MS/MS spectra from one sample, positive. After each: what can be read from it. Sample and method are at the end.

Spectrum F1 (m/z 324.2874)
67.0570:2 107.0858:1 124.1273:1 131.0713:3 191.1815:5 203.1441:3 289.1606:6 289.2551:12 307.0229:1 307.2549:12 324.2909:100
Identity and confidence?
Best ion formula, uncertain: C20H38NO2+. This scan alone may not settle the call. Retention time: 130 s.

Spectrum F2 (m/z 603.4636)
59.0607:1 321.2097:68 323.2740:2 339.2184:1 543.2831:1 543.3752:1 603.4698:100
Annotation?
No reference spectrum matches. Formula candidates: C36H64N2O3P+ (83% of fragment height). If right, neutral C36H63N2O3P, [M+H]+. Retention time: 151 s.

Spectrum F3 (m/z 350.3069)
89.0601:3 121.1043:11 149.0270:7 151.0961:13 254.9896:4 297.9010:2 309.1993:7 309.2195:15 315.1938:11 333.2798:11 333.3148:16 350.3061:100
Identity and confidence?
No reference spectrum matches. No confident formula. Neutral losses: NH3 to 333.2798. Low-mass fragments fit 89.0601 C4H9O2+. Retention time: 152 s.

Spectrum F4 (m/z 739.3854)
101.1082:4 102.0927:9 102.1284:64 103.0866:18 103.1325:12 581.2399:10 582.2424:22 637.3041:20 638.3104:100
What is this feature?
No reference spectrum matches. No confident formula. Low-mass fragments fit 103.0866 C4H11N2O+, 102.1284 C6H16N+. Retention time: 159 s.

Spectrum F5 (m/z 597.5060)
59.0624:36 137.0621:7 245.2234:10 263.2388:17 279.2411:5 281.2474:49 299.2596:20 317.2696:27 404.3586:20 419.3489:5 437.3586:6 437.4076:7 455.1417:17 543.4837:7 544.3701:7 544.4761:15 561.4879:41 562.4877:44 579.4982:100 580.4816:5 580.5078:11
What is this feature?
Best ion formula, uncertain: C36H69O6+. Retention time: 172 s.
Annotated peaks: 579.4982 C36H67O5+ (H2O lost); 561.4879 C36H65O4+ (2 H2O lost); 317.2696 C18H37O4+; 299.2596 C18H35O3+; 281.2474 C18H33O2+

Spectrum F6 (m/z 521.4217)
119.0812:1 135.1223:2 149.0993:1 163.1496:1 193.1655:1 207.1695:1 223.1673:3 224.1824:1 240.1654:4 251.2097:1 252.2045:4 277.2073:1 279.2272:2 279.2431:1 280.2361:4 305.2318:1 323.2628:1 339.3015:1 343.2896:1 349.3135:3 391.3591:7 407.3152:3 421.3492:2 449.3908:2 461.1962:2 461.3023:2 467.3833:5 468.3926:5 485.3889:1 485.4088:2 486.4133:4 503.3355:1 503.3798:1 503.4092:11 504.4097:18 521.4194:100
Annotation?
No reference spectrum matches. No confident formula. Neutral losses: H2O to 503.4092. Low-mass fragments fit 119.0812 C4H11N2O2+. Retention time: 173 s.

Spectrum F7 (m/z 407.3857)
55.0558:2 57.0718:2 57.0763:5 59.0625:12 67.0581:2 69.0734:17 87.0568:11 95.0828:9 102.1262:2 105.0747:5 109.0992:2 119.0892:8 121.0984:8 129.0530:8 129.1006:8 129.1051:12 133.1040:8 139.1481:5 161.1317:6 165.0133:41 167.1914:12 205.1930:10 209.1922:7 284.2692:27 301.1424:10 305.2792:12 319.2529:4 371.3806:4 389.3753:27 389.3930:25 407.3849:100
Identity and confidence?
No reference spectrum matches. No confident formula. Neutral losses: H2O to 389.3753. Low-mass fragments fit 161.1317 C12H17+, 139.1481 C10H19+. Retention time: 181 s.

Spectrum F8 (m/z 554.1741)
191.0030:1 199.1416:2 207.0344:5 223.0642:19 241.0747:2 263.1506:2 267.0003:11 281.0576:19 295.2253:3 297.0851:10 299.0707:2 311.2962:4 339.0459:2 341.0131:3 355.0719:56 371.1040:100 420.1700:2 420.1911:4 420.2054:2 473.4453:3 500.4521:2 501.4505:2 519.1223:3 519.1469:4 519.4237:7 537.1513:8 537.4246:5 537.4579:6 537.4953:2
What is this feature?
Reads as siloxane background ion. Retention time: 182 s.

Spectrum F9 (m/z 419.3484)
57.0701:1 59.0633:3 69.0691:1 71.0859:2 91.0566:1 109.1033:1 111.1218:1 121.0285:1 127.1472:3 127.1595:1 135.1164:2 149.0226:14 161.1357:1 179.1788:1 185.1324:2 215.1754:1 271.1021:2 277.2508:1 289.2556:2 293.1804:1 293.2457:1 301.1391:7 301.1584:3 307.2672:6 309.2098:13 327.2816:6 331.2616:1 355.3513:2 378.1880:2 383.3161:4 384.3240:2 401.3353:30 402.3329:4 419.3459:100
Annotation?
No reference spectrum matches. No confident formula. Low-mass fragments fit 135.1164 C10H15+, 127.1472 C9H19+, 71.0859 C5H11+. Retention time: 187 s.

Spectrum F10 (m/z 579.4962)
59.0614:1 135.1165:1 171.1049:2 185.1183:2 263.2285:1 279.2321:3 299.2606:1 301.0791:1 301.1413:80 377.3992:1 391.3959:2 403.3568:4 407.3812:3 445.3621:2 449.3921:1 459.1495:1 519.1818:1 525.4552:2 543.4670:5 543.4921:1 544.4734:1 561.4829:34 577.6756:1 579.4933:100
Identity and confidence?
Best ion formula, uncertain: C36H67O5+. Another ion of the same compound would help confirm this. Retention time: 189 s.

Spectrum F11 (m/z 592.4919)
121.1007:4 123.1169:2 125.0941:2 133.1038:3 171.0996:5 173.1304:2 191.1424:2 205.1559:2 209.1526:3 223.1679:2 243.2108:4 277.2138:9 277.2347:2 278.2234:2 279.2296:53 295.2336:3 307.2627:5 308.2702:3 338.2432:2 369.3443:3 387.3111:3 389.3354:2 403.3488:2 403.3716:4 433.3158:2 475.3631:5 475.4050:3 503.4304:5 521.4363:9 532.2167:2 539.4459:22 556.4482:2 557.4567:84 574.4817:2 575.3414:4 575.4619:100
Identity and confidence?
Likely formula C36H62O5 ([M+NH4]+, ion C36H66NO5+). Retention time: 190 s.
Annotated peaks: 557.4567 C36H61O4+ (H2O + NH3 lost); 539.4459 C36H59O3+ (2 H2O + NH3 lost); 521.4363 C36H57O2+ (H9NO3 lost); 307.2627 C20H35O2+; 279.2296 C18H31O2+

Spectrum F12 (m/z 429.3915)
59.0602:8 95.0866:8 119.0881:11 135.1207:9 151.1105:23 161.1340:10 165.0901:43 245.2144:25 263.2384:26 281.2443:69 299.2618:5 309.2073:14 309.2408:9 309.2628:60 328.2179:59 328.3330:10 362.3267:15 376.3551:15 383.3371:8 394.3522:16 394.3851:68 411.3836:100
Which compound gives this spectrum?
Best ion formula, uncertain: C26H53O4+. Another ion of the same compound would help confirm this. Retention time: 194 s.

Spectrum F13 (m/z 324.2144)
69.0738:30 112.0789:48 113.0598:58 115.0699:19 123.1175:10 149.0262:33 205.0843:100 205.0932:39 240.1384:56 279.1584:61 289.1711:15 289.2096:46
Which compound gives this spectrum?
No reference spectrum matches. Formula candidates: C18H30NO4+ (42% of fragment height). Low-mass fragments fit 123.1175 C9H15+. Retention time: 204 s.

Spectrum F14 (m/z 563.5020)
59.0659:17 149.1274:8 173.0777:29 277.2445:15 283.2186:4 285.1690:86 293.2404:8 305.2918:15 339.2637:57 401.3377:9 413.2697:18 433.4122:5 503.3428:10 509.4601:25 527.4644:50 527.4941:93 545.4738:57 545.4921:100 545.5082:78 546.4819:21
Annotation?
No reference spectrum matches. No confident formula. Neutral losses: H2O to 545.4921. Low-mass fragments fit 149.1274 C6H17N2O2+. Retention time: 204 s.

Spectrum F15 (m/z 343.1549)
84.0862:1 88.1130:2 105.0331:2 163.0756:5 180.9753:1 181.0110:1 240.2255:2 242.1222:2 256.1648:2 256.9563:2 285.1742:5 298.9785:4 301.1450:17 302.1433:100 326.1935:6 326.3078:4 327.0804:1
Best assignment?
Best ion formula, uncertain: C20H23O5+. Some main peaks are unassigned, so the spectrum may be mixed. Retention time: 227 s.

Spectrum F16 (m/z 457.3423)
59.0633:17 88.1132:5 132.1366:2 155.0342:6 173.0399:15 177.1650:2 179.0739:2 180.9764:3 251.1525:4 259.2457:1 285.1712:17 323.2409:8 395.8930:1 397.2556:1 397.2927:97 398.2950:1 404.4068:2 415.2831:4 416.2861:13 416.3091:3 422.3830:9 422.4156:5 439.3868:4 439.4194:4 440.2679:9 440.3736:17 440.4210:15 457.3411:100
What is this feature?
Best ion formula, uncertain: C28H45N2O3+. Another ion of the same compound would help confirm this. Retention time: 258 s.

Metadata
Source given for the study: Homo sapiens
Neuropathy: Neuropathy
Clinical group: Diabetic
Method: reversed-phase LC-MS QTOF positive mode
Project: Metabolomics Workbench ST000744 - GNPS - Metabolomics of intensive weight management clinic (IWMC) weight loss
